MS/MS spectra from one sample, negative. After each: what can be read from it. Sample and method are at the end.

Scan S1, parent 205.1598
major, > 40 %: 205.1600 [C14H21O- precursor]
minor, ≤ 10 %: 190.1367 [C13H18O-•], 189.1293 [C13H17O- (CH4 lost)]
Identity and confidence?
Tentatively 2,4-di-tert-Butylphenol, CC(C)(C)c1ccc(O)c(C(C)(C)C)c1 (C14H22O, [M-H]-). Likely class: Benzene and substituted derivatives. Retention time: 496 s.
Chance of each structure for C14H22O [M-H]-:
2,4-di-tert-Butylphenol, CC(C)(C)c1ccc(O)c(C(C)(C)C)c1 54%
2,6-Di-tert-butylphenol, CC(C)(C)c1cccc(C(C)(C)C)c1O 9%
2,5-Di-tert-butylphenol, CC(C)(C)c1ccc(C(C)(C)C)c(O)c1 6%
something else 31%

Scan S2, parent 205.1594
major, > 40 %: 205.1604 [C14H21O- precursor]
minor, ≤ 10 %: 190.1351, 189.1286 [C13H17O- (CH4 lost)]
Annotation?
Tentatively 2,4-di-tert-Butylphenol, CC(C)(C)c1ccc(O)c(C(C)(C)C)c1 (C14H22O, [M-H]-). Likely class: Benzene and substituted derivatives. Retention time: 499 s.
Chance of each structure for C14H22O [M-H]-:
2,4-di-tert-Butylphenol, CC(C)(C)c1ccc(O)c(C(C)(C)C)c1 54%
2,6-Di-tert-butylphenol, CC(C)(C)c1cccc(C(C)(C)C)c1O 9%
2,5-Di-tert-butylphenol, CC(C)(C)c1ccc(C(C)(C)C)c(O)c1 6%
something else 31%

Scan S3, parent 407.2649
major, > 40 %: 407.2656 [C20H39O8- precursor], 389.2561 [C20H37O7- (H2O lost)]
moderate, 10–40 %: 390.2576
minor, ≤ 10 %: 391.2286, 388.2768
Best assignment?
Tentative composition C20H39O8-. This scan alone may not settle the call. Retention time: 507 s.

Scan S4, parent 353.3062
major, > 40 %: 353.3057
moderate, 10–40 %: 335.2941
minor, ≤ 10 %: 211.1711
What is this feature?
Likely formula C22H42O3 ([M-H]-, ion C22H41O3-). Retention time: 512 s.

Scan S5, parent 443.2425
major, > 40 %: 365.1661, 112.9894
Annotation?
Composition C26H35O6-; not identified further. This scan alone may not settle the call. Some main peaks are unassigned, so the spectrum may be mixed. Retention time: 520 s.

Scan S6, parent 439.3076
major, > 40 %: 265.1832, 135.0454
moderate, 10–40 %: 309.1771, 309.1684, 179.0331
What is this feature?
Tentative composition C25H43O6-. This scan alone may not settle the call. Retention time: 521 s.

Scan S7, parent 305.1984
major, > 40 %: 289.1678, 219.0878 [C9H15O6- (C6H14 lost)]
moderate, 10–40 %: 305.1987 [C15H29O6- precursor], 203.0575
minor, ≤ 10 %: 220.0872
What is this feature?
Tentative composition C15H29O6-. This scan alone may not settle the call. Retention time: 522 s.

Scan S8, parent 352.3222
major, > 40 %: 334.3130 [C22H40NO- (H2O lost)], 305.1950
moderate, 10–40 %: 352.3227 [C22H42NO2- precursor], 335.3166, 306.2039, 226.1804 [C13H24NO2-], 210.1897
Identity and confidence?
Likely formula C22H43NO2 ([M-H]-, ion C22H42NO2-). Retention time: 525 s.

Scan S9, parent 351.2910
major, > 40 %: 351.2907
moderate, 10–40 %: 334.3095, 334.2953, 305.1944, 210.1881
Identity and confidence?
Tentative composition C22H39O3-. This scan alone may not settle the call. Retention time: 526 s.

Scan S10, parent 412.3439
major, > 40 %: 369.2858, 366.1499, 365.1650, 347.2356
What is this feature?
Tentative composition C24H46NO4-. This scan alone may not settle the call. Some main peaks are unassigned, so the spectrum may be mixed. Retention time: 526 s.

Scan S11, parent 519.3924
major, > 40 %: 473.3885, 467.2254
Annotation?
Tentative composition C28H55O8-. This scan alone may not settle the call. Retention time: 528 s.

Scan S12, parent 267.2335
major, > 40 %: 267.2327 [C17H31O2- precursor]
moderate, 10–40 %: 206.1609, 205.1601 [C14H21O- (C3H10O lost)]
Best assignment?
Tentatively the lipid FA 17:1 (C17H32O2, [M-H]-). This scan alone may not settle the call. Retention time: 528 s.

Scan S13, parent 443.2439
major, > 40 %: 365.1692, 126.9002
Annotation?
Composition C26H35O6-; not identified further. This scan alone may not settle the call. Some main peaks are unassigned, so the spectrum may be mixed. Retention time: 531 s.

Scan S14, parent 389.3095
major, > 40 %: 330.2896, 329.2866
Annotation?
Tentative composition C22H45O3S-. This ion alone may not settle the call. Retention time: 531 s.

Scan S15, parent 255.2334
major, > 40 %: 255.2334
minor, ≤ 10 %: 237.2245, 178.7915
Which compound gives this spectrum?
Composition C16H31O2-; not identified further. This scan alone may not settle the call. Retention time: 535 s.

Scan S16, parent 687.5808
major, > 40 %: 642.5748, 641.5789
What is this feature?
Tentative composition C40H79O8-. This scan alone may not settle the call. Retention time: 535 s.

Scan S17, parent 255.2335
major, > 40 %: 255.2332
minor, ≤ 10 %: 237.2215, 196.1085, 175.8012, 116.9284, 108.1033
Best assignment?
Likely formula C16H32O2 ([M-H]-, ion C16H31O2-). Retention time: 536 s.

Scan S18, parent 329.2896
major, > 40 %: 329.2890 [C20H41OS- precursor]
minor, ≤ 10 %: 314.2596, 313.2568 [C19H37OS- (CH4 lost)], 311.2796, 282.2944
Identity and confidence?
Tentative composition C20H41OS-. This scan alone may not settle the call. Retention time: 537 s.

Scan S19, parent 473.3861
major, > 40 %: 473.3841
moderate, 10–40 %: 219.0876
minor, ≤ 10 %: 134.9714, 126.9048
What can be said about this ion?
Tentative composition C27H53O6-. This ion alone may not settle the call. Retention time: 537 s.

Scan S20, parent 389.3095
major, > 40 %: 330.2870, 329.2895 [C20H41OS- (C2H4O2 lost)]
What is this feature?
Tentative composition C22H45O3S-. This ion alone may not settle the call. Retention time: 537 s.

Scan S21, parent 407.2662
major, > 40 %: 407.2667 [C20H39O8- precursor], 389.2542 [C20H37O7- (H2O lost)]
moderate, 10–40 %: 390.2578
Identity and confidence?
Composition C20H39O8-; not identified further. This scan alone may not settle the call. Retention time: 540 s.

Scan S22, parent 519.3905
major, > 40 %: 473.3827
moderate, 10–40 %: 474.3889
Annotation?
Tentative composition C28H55O8-. Retention time: 540 s.

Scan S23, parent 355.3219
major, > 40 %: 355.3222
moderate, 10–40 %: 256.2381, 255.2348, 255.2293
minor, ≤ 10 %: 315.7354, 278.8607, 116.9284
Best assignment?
Tentative composition C22H43O3-. This scan alone may not settle the call. Retention time: 542 s.

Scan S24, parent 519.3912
major, > 40 %: 474.3897, 473.3858 [C27H53O6- (CH2O2 lost)]
moderate, 10–40 %: 467.2321
Best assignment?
Tentative composition C28H55O8-. Retention time: 542 s.

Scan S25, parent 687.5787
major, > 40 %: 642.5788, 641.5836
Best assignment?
Tentative composition C40H79O8-. This scan alone may not settle the call. Retention time: 542 s.

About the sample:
Organism: Asparagopsis taxiformis
Instrument: Bruker timsTOF
Time: Spring
Sampling year: 2022
Material: gametophyte thalli
This injection: sample source: sample; site: Shikmona; temp: 18
Data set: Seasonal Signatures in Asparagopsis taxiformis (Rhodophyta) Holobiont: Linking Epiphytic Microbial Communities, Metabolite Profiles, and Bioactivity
